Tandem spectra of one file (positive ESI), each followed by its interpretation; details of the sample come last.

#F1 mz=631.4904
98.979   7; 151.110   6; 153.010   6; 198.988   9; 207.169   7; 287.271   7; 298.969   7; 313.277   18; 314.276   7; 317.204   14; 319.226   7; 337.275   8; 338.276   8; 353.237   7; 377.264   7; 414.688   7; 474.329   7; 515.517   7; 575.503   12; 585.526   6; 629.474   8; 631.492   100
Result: Tentative composition C39H67O6+. A better scan would help confirm this. Eluted at 11.7 min.

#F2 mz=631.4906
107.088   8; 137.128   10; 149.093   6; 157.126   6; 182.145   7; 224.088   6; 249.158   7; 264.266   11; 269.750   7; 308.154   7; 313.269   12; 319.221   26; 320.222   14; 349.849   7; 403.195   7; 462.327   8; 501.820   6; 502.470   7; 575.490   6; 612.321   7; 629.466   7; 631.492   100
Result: Tentative composition C39H67O6+. A better scan would help confirm this. Eluted at 11.7 min.

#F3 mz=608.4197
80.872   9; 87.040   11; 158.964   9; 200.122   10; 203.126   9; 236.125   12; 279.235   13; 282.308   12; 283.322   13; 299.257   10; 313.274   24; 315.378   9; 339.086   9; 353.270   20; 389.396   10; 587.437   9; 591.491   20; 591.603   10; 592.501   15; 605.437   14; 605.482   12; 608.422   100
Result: Tentative composition C36H60NNaO3P+. Another ion of the same compound would help confirm this. Eluted at 11.8 min.

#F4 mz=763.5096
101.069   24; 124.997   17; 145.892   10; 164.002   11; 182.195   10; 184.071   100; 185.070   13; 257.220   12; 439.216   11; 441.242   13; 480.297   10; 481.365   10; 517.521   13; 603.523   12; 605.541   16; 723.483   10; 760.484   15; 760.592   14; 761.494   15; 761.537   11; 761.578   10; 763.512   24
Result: Small ions: 101.069 C4H9N2O+. Eluted at 11.8 min.

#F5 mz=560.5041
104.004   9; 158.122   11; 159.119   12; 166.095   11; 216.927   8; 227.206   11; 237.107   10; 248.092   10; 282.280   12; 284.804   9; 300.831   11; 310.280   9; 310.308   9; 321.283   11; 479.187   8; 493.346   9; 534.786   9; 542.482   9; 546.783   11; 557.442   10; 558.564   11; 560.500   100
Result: Tentative composition C34H67NNaO3+. Another ion of the same compound would help confirm this. Eluted at 12.6 min.

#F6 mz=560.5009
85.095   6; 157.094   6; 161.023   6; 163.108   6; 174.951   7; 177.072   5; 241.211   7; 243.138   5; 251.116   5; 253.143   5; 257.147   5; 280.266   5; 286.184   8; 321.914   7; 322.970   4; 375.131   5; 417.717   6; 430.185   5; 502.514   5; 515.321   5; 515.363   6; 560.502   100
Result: Tentative composition C34H67NNaO3+. Another ion of the same compound would help confirm this. Eluted at 12.6 min.

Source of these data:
Organism listed for the study: Homo sapiens
Acquired on: maXis
Preparation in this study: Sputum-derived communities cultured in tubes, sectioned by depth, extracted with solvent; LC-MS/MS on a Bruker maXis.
Sample metadata: material: sputum culture section
Study: 3D WinCF Tubes
Keywords: cystic fibrosis
MassIVE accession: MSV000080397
